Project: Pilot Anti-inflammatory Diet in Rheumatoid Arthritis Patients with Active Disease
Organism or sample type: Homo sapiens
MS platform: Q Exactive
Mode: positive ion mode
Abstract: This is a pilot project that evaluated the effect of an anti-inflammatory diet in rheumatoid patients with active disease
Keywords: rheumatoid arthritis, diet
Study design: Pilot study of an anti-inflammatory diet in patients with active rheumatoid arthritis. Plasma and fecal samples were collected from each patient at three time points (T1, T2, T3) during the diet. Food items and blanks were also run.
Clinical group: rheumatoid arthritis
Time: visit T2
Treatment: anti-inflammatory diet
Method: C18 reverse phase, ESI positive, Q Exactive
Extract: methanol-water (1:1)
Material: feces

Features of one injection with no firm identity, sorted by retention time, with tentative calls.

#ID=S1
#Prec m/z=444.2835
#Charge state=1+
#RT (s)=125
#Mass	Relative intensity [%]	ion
70.0661	41.3	C4H8N+
72.0816	100.0	C4H10N+
74.0611	7.7	C3H8NO+
84.0453	13.8	C4H6NO+
84.0815	36.6	C5H10N+
86.0970	32.4	C5H12N+
104.0537	6.5
115.0876	6.0	C5H11N2O+
116.0712	9.9	C5H10NO2+
129.1024	64.0	C6H13N2O+
147.0773	10.3	C5H11N2O3+
157.0980	22.0	C7H13N2O2+
157.1346	6.7	C8H17N2O+
171.1501	13.3	C9H19N2O+
189.1248	11.8	C8H17N2O3+
211.1451	16.5	C11H19N2O2+
244.1305	8.1	C10H18N3O4+
256.1662	42.9	C12H22N3O3+
$$$$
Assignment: Best ion formula, uncertain: C20H38N5O6+.

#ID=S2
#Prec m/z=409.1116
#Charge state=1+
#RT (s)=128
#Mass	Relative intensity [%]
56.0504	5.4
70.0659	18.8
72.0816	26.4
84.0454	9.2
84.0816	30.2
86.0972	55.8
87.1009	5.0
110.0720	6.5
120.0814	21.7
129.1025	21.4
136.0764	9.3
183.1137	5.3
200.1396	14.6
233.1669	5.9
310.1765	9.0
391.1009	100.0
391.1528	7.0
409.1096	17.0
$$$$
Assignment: Mass differences fit H2O to 391.1009. Fragments with one fitting formula: 136.0764 C8H10NO+, 129.1025 C6H13N2O+, 120.0814 C8H10N+, 110.0720 C5H8N3+, 86.0972 C5H12N+, 84.0816 C5H10N+, 72.0816 C4H10N+, 70.0659 C4H8N+. Candidate ion formulas, none certain: C16H21N6O3S2+ (score 0.29, explains 79%). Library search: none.

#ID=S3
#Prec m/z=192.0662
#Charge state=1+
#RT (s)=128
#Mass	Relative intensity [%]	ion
106.0657	14.6	C7H8N+ (C3H2O3 lost)
146.0603	100.0	C9H8NO+ (CH2O2 lost)
192.0656	10.8	C10H10NO3+ (precursor)
$$$$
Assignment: Ion C10H10NO3+, likely [M+H]+ of C10H9NO3; structure open.
Chance of each structure for C10H9NO3 [M+H]+: 5-hydroxyindole-3-acetic acid, O=C(O)Cc1c[nH]c2ccc(O)cc12, p=0.32 | none of these, p=0.68

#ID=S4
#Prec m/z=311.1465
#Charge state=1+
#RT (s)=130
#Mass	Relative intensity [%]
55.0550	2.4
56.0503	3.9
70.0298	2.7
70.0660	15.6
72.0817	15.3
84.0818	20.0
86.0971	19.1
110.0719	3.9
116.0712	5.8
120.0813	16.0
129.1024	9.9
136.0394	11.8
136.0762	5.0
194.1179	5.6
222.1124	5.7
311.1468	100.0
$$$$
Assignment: Fragments with one fitting formula: 136.0762 C8H10NO+, 129.1024 C6H13N2O+, 120.0813 C8H10N+, 116.0712 C5H10NO2+, 110.0719 C5H8N3+, 86.0971 C5H12N+, 70.0660 C4H8N+, 55.0550 C4H7+. No confident formula. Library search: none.

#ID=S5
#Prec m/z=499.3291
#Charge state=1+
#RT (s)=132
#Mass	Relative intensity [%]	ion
107.0496	9.5	C7H7O+
112.1126	4.4	C7H14N+
149.0601	4.3	C9H9O2+
206.1180	100.0	C12H16NO2+
277.1915	45.8	C16H25N2O2+
499.3289	43.8	C28H43N4O4+ (precursor)
$$$$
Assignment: Tentatively O=C(CCc1ccccc1O)NCCCNCCCCNCCCNC(=O)CCc1ccccc1O or a related isomer (C28H42N4O4, [M+H]+). Likely class: Phenols.
Chance of each structure for C28H42N4O4 [M+H]+: O=C(CCc1ccccc1O)NCCCNCCCCNCCCNC(=O)CCc1ccccc1O, p=0.41 | O=C(CCc1ccc(O)cc1)NCCCNCCCCNCCCNC(=O)CCc1ccc(O)cc1, p=0.27 | none of these, p=0.32

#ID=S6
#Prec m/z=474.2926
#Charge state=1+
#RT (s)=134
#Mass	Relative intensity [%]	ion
70.0660	25.0	C4H8N+
72.0816	72.7	C4H10N+
84.0451	11.7	C4H6NO+
84.0816	50.5	C5H10N+
86.0971	58.6	C5H12N+
89.1080	9.9	C4H13N2+
118.0869	7.9	C5H12NO2+
129.1027	100.0	C6H13N2O+
136.0761	10.0	C8H10NO+
147.1137	7.2	C6H15N2O2+
157.1335	8.1	C8H17N2O+
167.0704	11.4	C9H11O3+
187.1086	10.0	C8H15N2O3+
226.1193	12.7	C10H16N3O3+
244.0929	9.3	C9H14N3O5+
244.1304	8.0	C10H18N3O4+
260.1973	14.2	C12H26N3O3+
474.2937	17.6	C21H40N5O7+ (precursor)
$$$$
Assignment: Ion C21H40N5O7+, likely [M+H]+ of C21H39N5O7; structure open.
Chance of each structure for C21H39N5O7 [M+H]+: CC(C)CC(N)C(=O)NC(CC(=O)O)C(=O)NC(CCCCN)C(=O)NC(C(=O)O)C(C)C (in silico), p=0.05 | CC(C)CC(N)C(=O)NC(CC(=O)O)C(=O)NC(C(=O)NC(CCCCN)C(=O)O)C(C)C (in silico), p=0.05 | none of these, p=0.90

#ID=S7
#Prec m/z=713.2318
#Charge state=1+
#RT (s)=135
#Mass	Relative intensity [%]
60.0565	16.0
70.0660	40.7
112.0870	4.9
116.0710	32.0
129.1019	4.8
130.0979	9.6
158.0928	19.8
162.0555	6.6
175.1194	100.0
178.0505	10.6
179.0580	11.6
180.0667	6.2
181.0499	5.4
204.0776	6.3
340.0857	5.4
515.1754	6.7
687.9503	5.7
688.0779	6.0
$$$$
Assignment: Fragments with one fitting formula: 158.0928 C6H12N3O2+, 130.0979 C5H12N3O+, 116.0710 C5H10NO2+. No confident formula. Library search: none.

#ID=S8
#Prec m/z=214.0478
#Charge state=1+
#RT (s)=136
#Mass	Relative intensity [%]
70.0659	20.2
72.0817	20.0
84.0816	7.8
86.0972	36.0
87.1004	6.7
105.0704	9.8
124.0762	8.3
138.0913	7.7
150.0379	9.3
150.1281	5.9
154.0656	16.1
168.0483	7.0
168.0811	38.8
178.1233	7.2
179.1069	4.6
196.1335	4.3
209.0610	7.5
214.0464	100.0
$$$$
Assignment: Fragments with one fitting formula: 105.0704 C8H9+, 70.0659 C4H8N+. No confident formula. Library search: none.

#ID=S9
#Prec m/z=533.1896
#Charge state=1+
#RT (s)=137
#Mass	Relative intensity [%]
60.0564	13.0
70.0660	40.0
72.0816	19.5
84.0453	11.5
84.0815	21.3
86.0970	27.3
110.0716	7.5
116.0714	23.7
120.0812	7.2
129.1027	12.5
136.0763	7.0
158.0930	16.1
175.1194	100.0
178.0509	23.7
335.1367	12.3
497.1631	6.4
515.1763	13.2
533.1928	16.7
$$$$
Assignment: Fragments with one fitting formula: 158.0930 C6H12N3O2+, 136.0763 C8H10NO+, 129.1027 C6H13N2O+, 120.0812 C8H10N+, 116.0714 C5H10NO2+, 110.0716 C5H8N3+, 86.0970 C5H12N+, 84.0815 C5H10N+, 84.0453 C4H6NO+, 72.0816 C4H10N+. No confident formula. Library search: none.

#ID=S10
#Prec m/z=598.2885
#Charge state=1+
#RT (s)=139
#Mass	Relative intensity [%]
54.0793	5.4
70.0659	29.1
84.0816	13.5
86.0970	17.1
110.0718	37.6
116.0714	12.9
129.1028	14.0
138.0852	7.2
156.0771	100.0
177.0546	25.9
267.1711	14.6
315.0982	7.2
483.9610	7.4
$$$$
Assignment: Fragments with one fitting formula: 156.0771 C6H10N3O2+, 129.1028 C6H13N2O+, 116.0714 C5H10NO2+, 110.0718 C5H8N3+, 86.0970 C5H12N+, 84.0816 C5H10N+, 70.0659 C4H8N+. No confident formula. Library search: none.

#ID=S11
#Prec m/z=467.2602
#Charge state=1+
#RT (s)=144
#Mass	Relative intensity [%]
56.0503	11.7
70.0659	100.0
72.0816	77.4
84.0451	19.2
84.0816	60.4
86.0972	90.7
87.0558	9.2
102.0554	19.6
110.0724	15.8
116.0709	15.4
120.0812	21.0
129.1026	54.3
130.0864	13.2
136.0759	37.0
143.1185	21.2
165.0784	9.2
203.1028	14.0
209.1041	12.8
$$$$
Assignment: Candidate ion formulas, none certain: C20H39N2O10+ (score 0.57, explains 93%); C21H35N6O6+ (score 0.25, explains 97%). Assuming C20H39N2O10+: fragment formulas: 203.1028 C8H15N2O4+, 143.1185 C7H15N2O+, 136.0759 C8H10NO+, 130.0864 C6H12NO2+, 129.1026 C6H13N2O+, 120.0812 C8H10N+, 116.0709 C5H10NO2+, 102.0554 C4H8NO2+, 87.0558 C3H7N2O+, 86.0972 C5H12N+, 84.0816 C5H10N+, 84.0451 C4H6NO+, 72.0816 C4H10N+, 70.0659 C4H8N+, 56.0503 C3H6N+. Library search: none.

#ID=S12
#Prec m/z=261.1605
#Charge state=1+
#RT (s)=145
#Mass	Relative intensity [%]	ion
60.0817	34.3	C3H10N+ protonated trimethylamine
84.0815	6.6	C5H10N+
86.0971	12.9	C5H12N+
120.0811	7.5	C8H10N+
160.0760	83.0	C10H10NO+
170.0607	5.1
202.0867	100.0	C12H12NO2+ (piece *C(Cc1c[nH]c2ccccc12)C(=O)OC)
261.1604	9.6	C15H21N2O2+ (precursor)
$$$$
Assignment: Likely COC(=O)C(Cc1c[nH]c2ccccc12)[N+](C)(C)C (C15H21N2O2, [M]+). Likely class: Carboxylic acids and derivatives.
Chance of each structure for C15H21N2O2 [M]+: COC(=O)C(Cc1c[nH]c2ccccc12)[N+](C)(C)C, p=0.71 | none of these, p=0.29

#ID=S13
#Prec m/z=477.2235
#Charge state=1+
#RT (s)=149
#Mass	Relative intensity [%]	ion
55.0552	7.5	C4H7+
70.0660	45.6	C4H8N+
72.0816	27.1	C4H10N+
74.0611	6.0	C3H8NO+
84.0816	27.8	C5H10N+
86.0971	49.9	C5H12N+
98.0607	38.6	C5H8NO+
99.0927	12.1	C5H11N2+
104.0535	5.6
110.0721	12.8
115.0872	100.0	C5H11N2O+
116.0709	7.1	C5H10NO2+
120.0815	17.8	C8H10N+
129.1031	12.4	C6H13N2O+
130.0865	6.3	C6H12NO2+
136.0766	10.0	C8H10NO+
215.1410	7.7
263.1400	22.5	C14H19N2O3+
$$$$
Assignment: Ion C24H33N2O8+, likely [M+H]+ of C24H32N2O8; structure open.

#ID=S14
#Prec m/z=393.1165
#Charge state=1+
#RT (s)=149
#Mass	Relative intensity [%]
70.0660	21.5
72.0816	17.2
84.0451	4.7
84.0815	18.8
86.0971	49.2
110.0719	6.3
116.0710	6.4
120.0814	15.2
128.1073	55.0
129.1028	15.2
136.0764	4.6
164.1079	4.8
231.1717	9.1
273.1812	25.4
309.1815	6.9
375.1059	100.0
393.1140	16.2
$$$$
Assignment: Mass differences fit H2O to 375.1059. Fragments with one fitting formula: 129.1028 C6H13N2O+, 128.1073 C7H14NO+, 120.0814 C8H10N+, 116.0710 C5H10NO2+, 110.0719 C5H8N3+, 86.0971 C5H12N+, 84.0815 C5H10N+, 72.0816 C4H10N+, 70.0660 C4H8N+. No confident formula. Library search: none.

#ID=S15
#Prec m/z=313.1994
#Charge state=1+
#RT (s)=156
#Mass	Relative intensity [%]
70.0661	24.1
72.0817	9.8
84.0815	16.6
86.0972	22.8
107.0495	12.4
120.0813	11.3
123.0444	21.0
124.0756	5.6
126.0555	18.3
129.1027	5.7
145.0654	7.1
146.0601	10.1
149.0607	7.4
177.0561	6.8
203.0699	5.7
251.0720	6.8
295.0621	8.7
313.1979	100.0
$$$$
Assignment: Fragments with one fitting formula: 129.1027 C6H13N2O+, 123.0444 C7H7O2+, 120.0813 C8H10N+, 107.0495 C7H7O+, 86.0972 C5H12N+, 84.0815 C5H10N+. No confident formula. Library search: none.

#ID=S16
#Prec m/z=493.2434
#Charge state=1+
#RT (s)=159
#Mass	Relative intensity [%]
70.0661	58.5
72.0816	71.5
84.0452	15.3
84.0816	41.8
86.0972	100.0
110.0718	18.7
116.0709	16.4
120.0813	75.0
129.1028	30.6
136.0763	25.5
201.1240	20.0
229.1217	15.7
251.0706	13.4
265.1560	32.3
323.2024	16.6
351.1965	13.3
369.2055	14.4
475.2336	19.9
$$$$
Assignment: Mass differences fit H2O to 475.2336. Fragments with one fitting formula: 136.0763 C8H10NO+, 129.1028 C6H13N2O+, 120.0813 C8H10N+, 116.0709 C5H10NO2+, 110.0718 C5H8N3+, 86.0972 C5H12N+, 84.0816 C5H10N+, 84.0452 C4H6NO+, 72.0816 C4H10N+. No confident formula. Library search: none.

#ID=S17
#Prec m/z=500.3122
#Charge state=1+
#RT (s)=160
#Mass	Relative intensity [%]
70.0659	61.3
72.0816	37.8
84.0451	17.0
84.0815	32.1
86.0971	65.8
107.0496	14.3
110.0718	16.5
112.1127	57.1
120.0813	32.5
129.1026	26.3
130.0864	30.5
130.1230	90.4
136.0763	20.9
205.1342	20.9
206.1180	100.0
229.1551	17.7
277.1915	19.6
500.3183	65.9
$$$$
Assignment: Candidate ion formulas, none certain: C28H42N3O5+ (score 0.78, explains 97%). If right, neutral C28H41N3O5, [M+H]+. Assuming C28H42N3O5+: assigned ions: 277.1915 C16H25N2O2+, 229.1551 C11H21N2O3+, 206.1180 C12H16NO2+, 205.1342 C12H17N2O+, 136.0763 C8H10NO+, 130.1230 C7H16NO+, 130.0864 C6H12NO2+, 129.1026 C6H13N2O+, 120.0813 C8H10N+, 112.1127 C7H14N+, 110.0718 C5H8N3+, 107.0496 C7H7O+, 86.0971 C5H12N+, 84.0815 C5H10N+, 84.0451 C4H6NO+, 72.0816 C4H10N+, 70.0659 C4H8N+. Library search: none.

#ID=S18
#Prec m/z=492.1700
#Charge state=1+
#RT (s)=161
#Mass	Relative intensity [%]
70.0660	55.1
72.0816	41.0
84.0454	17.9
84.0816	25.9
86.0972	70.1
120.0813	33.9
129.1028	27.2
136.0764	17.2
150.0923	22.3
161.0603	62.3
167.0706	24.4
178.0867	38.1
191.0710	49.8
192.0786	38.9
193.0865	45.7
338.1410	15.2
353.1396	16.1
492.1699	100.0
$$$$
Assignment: Fragments with one fitting formula: 150.0923 C9H12NO+, 136.0764 C8H10NO+, 129.1028 C6H13N2O+, 120.0813 C8H10N+, 86.0972 C5H12N+, 84.0816 C5H10N+, 72.0816 C4H10N+, 70.0660 C4H8N+. No confident formula. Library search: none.

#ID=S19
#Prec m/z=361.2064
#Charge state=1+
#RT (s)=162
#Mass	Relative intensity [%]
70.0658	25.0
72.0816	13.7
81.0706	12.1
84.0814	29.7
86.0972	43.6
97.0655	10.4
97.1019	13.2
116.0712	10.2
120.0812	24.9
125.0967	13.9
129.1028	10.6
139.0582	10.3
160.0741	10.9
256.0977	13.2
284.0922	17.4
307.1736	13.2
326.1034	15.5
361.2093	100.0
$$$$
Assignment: Fragments with one fitting formula: 129.1028 C6H13N2O+, 125.0967 C8H13O+, 120.0812 C8H10N+, 116.0712 C5H10NO2+, 97.1019 C7H13+, 97.0655 C6H9O+, 86.0972 C5H12N+, 84.0814 C5H10N+, 81.0706 C6H9+, 72.0816 C4H10N+, 70.0658 C4H8N+. No confident formula. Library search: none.

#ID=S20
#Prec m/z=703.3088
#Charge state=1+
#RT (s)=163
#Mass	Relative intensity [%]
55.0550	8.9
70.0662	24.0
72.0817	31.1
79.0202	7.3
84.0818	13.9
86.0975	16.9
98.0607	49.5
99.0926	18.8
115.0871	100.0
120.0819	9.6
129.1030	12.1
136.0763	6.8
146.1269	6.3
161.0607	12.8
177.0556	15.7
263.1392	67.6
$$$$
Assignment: Fragments with one fitting formula: 136.0763 C8H10NO+, 129.1030 C6H13N2O+, 115.0871 C5H11N2O+, 99.0926 C5H11N2+, 98.0607 C5H8NO+, 55.0550 C4H7+. Candidate ion formulas, none certain: C35H47N2O13+ (score 0.19, explains 63%). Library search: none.

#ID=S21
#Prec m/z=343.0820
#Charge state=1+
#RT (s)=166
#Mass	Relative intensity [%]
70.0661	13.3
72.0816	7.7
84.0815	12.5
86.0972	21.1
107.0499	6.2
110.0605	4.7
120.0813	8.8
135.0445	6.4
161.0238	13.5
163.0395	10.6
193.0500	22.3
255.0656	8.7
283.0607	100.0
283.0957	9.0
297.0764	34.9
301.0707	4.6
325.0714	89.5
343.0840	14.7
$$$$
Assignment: Mass differences fit H2O to 325.0714, CH2O2 to 297.0764, C2H4O2 to 283.0607. Fragments with one fitting formula: 120.0813 C8H10N+, 107.0499 C7H7O+, 86.0972 C5H12N+, 84.0815 C5H10N+, 72.0816 C4H10N+. Candidate ion formulas, none certain: C16H17ClN2NaO3+ (score 0.09, explains 88%). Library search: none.

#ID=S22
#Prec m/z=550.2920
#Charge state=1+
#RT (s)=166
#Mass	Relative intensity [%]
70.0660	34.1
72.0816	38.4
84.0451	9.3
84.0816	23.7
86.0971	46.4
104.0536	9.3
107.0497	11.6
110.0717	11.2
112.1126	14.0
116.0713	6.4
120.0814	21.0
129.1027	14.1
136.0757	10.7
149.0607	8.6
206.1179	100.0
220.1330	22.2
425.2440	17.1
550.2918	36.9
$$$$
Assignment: Fragments with one fitting formula: 129.1027 C6H13N2O+, 120.0814 C8H10N+, 116.0713 C5H10NO2+, 112.1126 C7H14N+, 110.0717 C5H8N3+, 107.0497 C7H7O+, 86.0971 C5H12N+, 84.0816 C5H10N+, 84.0451 C4H6NO+, 72.0816 C4H10N+, 70.0660 C4H8N+. Candidate ion formulas, none certain: C31H40N3O6+ (score 0.25, explains 88%). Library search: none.

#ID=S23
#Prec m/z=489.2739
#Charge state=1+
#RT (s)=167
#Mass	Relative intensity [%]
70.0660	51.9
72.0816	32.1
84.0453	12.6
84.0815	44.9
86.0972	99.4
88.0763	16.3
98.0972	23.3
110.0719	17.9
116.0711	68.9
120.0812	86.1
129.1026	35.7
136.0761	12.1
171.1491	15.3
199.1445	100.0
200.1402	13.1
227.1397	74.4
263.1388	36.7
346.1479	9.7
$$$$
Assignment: Fragments with one fitting formula: 136.0761 C8H10NO+, 129.1026 C6H13N2O+, 120.0812 C8H10N+, 116.0711 C5H10NO2+, 110.0719 C5H8N3+, 98.0972 C6H12N+, 88.0763 C4H10NO+, 86.0972 C5H12N+, 84.0815 C5H10N+, 84.0453 C4H6NO+, 72.0816 C4H10N+. No confident formula. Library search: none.

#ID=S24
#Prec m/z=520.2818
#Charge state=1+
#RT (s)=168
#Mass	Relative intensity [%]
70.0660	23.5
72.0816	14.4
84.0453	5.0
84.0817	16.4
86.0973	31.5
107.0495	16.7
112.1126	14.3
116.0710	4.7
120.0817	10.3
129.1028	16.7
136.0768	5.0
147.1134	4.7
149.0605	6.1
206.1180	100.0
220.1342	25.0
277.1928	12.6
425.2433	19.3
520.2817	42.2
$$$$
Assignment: Fragments with one fitting formula: 136.0768 C8H10NO+, 129.1028 C6H13N2O+, 120.0817 C8H10N+, 112.1126 C7H14N+, 107.0495 C7H7O+, 86.0973 C5H12N+, 84.0817 C5H10N+, 84.0453 C4H6NO+, 72.0816 C4H10N+, 70.0660 C4H8N+. Candidate ion formulas, none certain: C30H38N3O5+ (score 0.20, explains 95%). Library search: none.

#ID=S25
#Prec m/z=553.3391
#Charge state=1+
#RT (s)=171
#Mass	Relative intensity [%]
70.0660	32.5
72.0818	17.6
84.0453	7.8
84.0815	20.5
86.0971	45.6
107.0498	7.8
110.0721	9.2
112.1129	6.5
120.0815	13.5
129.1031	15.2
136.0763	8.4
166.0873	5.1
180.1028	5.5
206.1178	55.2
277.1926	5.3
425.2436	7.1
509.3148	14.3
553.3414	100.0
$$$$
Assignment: Fragments with one fitting formula: 166.0873 C9H12NO2+, 136.0763 C8H10NO+, 129.1031 C6H13N2O+, 120.0815 C8H10N+, 112.1129 C7H14N+, 107.0498 C7H7O+, 86.0971 C5H12N+, 84.0815 C5H10N+, 70.0660 C4H8N+. Candidate ion formulas, none certain: C31H45N4O5+ (score 0.09, explains 81%). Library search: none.
